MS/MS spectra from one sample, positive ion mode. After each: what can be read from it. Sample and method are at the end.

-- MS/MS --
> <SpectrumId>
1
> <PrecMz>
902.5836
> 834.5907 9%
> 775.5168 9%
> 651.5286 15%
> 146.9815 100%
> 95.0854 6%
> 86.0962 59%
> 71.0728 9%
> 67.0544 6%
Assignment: By mass alone: 95.0854 C7H11+, 86.0962 C5H12N+, 67.0544 C5H7+. No formula scored well. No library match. Collision energy 27.5.

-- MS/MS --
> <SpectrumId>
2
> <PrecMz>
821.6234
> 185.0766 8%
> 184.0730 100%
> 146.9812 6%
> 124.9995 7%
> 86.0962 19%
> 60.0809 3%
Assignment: Likely the lipid PC O-40:6 (C48H86NO7P, [M+H]+). The selected precursor is its M+1 isotope peak. Collision energy 27.5.

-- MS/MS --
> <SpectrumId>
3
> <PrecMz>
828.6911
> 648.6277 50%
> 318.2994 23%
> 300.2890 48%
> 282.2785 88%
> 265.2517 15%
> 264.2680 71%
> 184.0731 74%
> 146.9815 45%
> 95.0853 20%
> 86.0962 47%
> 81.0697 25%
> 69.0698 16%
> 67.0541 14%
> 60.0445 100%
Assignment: Neutral losses: C6H12O6 to 648.6277. By mass alone: 95.0853 C7H11+, 86.0962 C5H12N+, 81.0697 C6H9+, 69.0698 C5H9+, 60.0445 C2H6NO+. No formula scored well. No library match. Collision energy 27.5.

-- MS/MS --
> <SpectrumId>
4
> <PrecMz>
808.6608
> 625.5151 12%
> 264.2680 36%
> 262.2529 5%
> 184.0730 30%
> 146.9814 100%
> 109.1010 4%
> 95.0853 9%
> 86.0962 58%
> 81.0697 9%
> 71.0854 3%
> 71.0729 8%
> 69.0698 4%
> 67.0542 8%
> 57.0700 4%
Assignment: By mass alone: 95.0853 C7H11+, 86.0962 C5H12N+, 81.0697 C6H9+, 67.0542 C5H7+. No formula scored well. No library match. Collision energy 27.5.

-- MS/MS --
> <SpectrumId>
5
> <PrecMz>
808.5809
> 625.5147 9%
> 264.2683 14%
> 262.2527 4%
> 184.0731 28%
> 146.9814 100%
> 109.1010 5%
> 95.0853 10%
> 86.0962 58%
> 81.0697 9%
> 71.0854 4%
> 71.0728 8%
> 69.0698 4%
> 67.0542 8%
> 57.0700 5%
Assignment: Likely formula C44H84NO8P ([M+Na]+, ion C44H84NNaO8P+). Likely class: Glycerophospholipids. Collision energy 27.5.

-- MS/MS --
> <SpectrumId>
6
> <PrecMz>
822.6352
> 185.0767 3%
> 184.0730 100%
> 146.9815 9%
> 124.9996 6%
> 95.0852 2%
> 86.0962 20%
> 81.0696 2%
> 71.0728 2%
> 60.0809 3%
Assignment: Likely the lipid PC O-40:5 (C48H88NO7P, [M+H]+). Collision energy 27.5.

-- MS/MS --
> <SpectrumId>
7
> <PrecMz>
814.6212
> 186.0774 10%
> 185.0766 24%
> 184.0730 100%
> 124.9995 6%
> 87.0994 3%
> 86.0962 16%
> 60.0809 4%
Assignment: Likely the lipid PC 38:3 (C46H86NO8P, [M+H]+). The selected precursor is its M+2 isotope peak. Collision energy 27.5.

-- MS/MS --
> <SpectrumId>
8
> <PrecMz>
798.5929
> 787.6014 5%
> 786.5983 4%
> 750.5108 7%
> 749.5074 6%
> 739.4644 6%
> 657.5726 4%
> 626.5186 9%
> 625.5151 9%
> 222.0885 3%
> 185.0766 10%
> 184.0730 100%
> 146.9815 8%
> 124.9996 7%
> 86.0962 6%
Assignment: Best ion formula, uncertain: C45H83NO8P+. Collision energy 27.5.

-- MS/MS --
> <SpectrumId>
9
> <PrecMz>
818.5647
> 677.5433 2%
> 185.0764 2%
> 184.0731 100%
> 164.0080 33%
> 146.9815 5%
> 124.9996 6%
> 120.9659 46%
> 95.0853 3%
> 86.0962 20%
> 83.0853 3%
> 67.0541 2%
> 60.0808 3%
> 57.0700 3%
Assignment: Best ion formula, uncertain: C45H82NNaO8P+. Likely class: Glycerophospholipids. Collision energy 27.5.

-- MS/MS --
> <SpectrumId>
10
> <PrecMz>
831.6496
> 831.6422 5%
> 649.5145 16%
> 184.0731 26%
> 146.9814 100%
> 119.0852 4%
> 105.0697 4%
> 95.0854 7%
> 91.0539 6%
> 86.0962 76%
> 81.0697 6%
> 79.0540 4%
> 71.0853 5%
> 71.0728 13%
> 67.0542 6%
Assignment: By mass alone: 95.0854 C7H11+, 91.0539 C7H7+, 86.0962 C5H12N+, 81.0697 C6H9+, 67.0542 C5H7+. No formula scored well. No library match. Collision energy 27.5.

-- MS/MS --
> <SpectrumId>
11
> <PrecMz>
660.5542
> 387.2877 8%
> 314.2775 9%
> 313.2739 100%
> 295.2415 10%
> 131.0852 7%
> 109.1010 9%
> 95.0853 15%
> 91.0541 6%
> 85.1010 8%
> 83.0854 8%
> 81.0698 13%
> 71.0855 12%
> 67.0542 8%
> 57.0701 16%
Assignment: Best ion formula, uncertain: C41H74NO5+. Collision energy 27.5.

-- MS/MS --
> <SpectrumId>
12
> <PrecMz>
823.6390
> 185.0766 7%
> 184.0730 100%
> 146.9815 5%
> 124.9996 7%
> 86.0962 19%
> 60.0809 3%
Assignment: Likely the lipid PC O-40:5 (C48H88NO7P, [M+H]+). The selected precursor is its M+1 isotope peak. Collision energy 27.5.

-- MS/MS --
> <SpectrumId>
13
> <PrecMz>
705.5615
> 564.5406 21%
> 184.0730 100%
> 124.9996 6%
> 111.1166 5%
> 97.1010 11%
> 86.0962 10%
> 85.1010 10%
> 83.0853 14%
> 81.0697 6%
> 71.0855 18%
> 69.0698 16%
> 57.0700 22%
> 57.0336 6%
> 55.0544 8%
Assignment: Best ion formula, uncertain: C39H79NO7P+. Likely class: Glycerophospholipids. The selected precursor is its M+1 isotope peak. Collision energy 27.5.

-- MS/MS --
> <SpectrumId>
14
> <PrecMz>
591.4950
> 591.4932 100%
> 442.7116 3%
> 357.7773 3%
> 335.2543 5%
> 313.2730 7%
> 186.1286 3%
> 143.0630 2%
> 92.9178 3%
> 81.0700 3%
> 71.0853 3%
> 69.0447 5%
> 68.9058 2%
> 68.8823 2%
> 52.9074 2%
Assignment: Ion formula C35H68NaO5+; adduct and structure open. Another ion of the same compound would help confirm this. Collision energy 27.5.

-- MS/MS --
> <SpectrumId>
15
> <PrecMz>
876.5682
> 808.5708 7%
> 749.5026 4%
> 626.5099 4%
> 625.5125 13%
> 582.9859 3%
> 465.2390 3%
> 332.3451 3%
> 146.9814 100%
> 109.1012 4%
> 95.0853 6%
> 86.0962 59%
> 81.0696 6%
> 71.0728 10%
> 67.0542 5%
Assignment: By mass alone: 95.0853 C7H11+, 86.0962 C5H12N+, 81.0696 C6H9+, 67.0542 C5H7+. No formula scored well. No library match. Collision energy 27.5.
